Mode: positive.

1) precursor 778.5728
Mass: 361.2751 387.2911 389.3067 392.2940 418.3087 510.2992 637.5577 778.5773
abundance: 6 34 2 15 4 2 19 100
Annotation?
A weak lead: PE O-40:6, C45H80NO7P, [M+H]+. Estimated probability 0.55. Observed at 7.2 min.
Peak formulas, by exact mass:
  361.2751: C23H37O3+
  387.2911: C25H39O3+
  389.3067: C25H41O3+
  418.3087: C22H45NO4P+
  510.2992: C27H45NO6P+
  637.5577: C43H73O3+ (C2H8NO4P lost)
  778.5773: C45H81NO7P+ (precursor)

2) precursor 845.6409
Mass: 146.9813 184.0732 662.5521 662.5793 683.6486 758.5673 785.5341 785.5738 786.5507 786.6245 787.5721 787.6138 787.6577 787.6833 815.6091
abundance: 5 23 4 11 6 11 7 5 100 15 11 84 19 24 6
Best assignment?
Ion formula probably C46H90N2O9P+. Estimated probability 0.52. Observed at 7.4 min.
Peak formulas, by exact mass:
  184.0732: C5H15NO4P+
  758.5673: C42H81NO8P+ (C4H9NO lost)
  785.5738: C44H82O9P+ (C2H8N2 lost)
  787.5721: C43H82NO9P+•

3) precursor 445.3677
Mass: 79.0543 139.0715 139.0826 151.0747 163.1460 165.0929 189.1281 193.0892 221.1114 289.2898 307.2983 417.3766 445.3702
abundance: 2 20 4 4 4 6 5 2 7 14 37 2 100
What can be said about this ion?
Composition C29H49O3+; not identified further. This scan alone may not settle the call. Observed at 6.9 min.

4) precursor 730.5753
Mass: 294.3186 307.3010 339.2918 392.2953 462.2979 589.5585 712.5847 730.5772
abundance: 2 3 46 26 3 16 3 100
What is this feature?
A weak lead: PE O-36:2, C41H80NO7P, [M+H]+. Estimated probability 0.55. Observed at 7.6 min.
Peak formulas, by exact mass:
  294.3186: C20H40N+
  307.3010: C21H39O+
  339.2918: C21H39O3+
  462.2979: C23H45NO6P+
  589.5585: C39H73O3+ (C2H8NO4P lost)
  730.5772: C41H81NO7P+ (precursor)

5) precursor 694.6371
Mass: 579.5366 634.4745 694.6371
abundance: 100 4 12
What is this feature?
Ion formula probably C43H84NO5+. Estimated probability 0.70. Observed at 8.0 min.
Peak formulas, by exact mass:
  579.5366: C37H71O4+ (C6H13NO lost)
  694.6371: C43H84NO5+ (precursor)

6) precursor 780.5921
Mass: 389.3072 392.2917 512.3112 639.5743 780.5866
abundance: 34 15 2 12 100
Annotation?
A weak lead: PE O-40:5, C45H82NO7P, [M+H]+. Estimated probability 0.52. Observed at 7.6 min.
Peak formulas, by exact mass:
  389.3072: C25H41O3+
  392.2917: C20H43NO4P+
  639.5743: C43H75O3+ (C2H8NO4P lost)
  780.5866: C45H83NO7P+ (precursor)

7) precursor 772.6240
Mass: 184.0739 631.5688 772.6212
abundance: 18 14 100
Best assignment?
Likely formula C44H86NO7P ([M+H]+, ion C44H87NO7P+). Class: Glycerophospholipids. This scan alone may not settle the call. Estimated probability 0.82. Observed at 7.5 min.
Peak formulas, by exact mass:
  184.0739: C5H15NO4P+
  631.5688: C41H75O4+ (C3H12NO3P lost)
  772.6212: C44H87NO7P+ (precursor)

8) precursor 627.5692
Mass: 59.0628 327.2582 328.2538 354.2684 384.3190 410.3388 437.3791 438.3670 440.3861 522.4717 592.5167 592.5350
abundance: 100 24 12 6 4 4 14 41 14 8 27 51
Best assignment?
Composition C37H75N2O5+; not identified further. Another ion of the same compound would help confirm this. Observed at 7.9 min.

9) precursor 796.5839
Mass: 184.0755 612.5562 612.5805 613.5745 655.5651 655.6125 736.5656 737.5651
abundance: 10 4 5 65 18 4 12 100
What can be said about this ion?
Ion formula probably C45H83NO8P+. Observed at 7.4 min.

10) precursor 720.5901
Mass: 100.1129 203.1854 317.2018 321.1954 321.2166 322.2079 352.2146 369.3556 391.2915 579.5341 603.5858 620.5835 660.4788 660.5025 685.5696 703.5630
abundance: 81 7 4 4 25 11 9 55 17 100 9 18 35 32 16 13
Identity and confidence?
Precursor loses NH3 to 703.5630. Low-mass fragments fit 100.1129 C6H14N+. Formula: undetermined. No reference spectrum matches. Observed at 8.0 min.

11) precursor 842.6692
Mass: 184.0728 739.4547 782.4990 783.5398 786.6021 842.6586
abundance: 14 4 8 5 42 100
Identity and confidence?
Likely formula C48H92NO8P ([M+H]+, ion C48H93NO8P+). Class: Glycerophospholipids. Estimated probability 0.81. Observed at 6.9 min.
Peak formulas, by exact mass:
  184.0728: C5H15NO4P+
  786.6021: C44H85NO8P+ (C4H8 lost)
  842.6586: C48H93NO8P+ (precursor)

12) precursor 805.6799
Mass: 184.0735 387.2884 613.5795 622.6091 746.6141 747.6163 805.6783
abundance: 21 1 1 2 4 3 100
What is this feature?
Ion formula probably C45H94N2O7P+. Estimated probability 0.59. Observed at 7.4 min.
Peak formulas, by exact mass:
  184.0735: C5H15NO4P+
  746.6141: C42H85NO7P+ (C3H9N lost)
  805.6783: C45H94N2O7P+ (precursor)

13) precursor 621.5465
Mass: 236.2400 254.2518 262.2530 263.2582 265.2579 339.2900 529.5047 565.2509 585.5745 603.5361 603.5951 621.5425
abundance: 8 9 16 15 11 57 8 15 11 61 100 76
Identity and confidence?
Ion formula probably C39H73O5+. Observed at 8.0 min.

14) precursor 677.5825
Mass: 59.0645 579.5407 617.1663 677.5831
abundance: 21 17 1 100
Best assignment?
Ion formula probably C41H77N2O5+. Another ion of the same compound would help confirm this. Observed at 7.7 min.

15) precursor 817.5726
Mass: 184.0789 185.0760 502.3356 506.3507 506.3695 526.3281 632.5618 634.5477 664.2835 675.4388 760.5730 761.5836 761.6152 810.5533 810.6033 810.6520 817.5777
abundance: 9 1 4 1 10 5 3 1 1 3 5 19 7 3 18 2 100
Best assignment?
Ion formula probably C46H83NaO8P+. Another ion of the same compound would help confirm this. Observed at 6.8 min.

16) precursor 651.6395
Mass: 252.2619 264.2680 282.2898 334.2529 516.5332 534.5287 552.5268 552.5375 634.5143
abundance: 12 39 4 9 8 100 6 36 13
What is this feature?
Probably Cer 41:2;O2, C41H79NO3, as [M+NH4]+. Estimated probability 0.84. Observed at 7.1 min.
Peak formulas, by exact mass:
  264.2680: C18H34N+
  534.5287: C35H68NO2+ (C6H15NO lost)
  552.5375: C35H70NO3+ (C6H13N lost)

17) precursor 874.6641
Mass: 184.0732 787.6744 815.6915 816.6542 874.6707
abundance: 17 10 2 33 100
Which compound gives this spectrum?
Ion formula probably C52H93NO7P+. Observed at 7.6 min.

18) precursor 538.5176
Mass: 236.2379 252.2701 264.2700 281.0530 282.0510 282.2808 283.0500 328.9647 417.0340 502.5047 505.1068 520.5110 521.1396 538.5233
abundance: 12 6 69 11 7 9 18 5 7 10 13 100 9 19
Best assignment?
A weak lead: Cer 34:1;O2, C34H67NO3, [M+H]+. Estimated probability 0.61. Observed at 6.8 min.
Peak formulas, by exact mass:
  236.2379: C16H30N+
  252.2701: C17H34N+
  264.2700: C18H34N+
  282.2808: C18H36NO+
  520.5110: C34H66NO2+ (H2O lost)
  538.5233: C34H68NO3+ (precursor)

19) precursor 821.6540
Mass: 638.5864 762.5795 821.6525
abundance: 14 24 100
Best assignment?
Likely formula C46H91N2O6P ([M+Na]+, ion C46H91N2NaO6P+). Class: Sphingolipids. Estimated probability 0.98. Observed at 7.4 min.
Peak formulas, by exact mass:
  762.5795: C43H82NNaO6P+ (C3H9N lost)
  821.6525: C46H91N2NaO6P+ (precursor)

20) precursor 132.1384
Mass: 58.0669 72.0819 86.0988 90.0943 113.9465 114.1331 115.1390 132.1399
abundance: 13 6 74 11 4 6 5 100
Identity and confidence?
Ion formula probably C7H18NO+. This scan alone may not settle the call. Observed at 7.9 min.

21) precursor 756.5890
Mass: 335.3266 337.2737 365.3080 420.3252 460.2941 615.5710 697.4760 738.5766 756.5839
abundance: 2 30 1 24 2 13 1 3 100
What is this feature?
Precursor loses C2H8NO4P to 615.5710. Formula: undetermined. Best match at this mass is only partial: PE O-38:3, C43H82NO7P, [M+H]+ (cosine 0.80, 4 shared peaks). Observed at 7.8 min.

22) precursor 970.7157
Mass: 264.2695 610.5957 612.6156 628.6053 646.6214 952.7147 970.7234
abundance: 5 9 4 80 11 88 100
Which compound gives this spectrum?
A weak lead: Hex2Cer 42:3;O2, C54H99NO13, [M+H]+. Estimated probability 0.58. Observed at 7.3 min.
Peak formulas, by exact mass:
  264.2695: C18H34N+
  610.5957: C42H76NO+
  628.6053: C42H78NO2+
  952.7147: C54H98NO12+ (H2O lost)
  970.7234: C54H100NO13+ (precursor)

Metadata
Run type: pooled QC
Method: positive ion mode
Project: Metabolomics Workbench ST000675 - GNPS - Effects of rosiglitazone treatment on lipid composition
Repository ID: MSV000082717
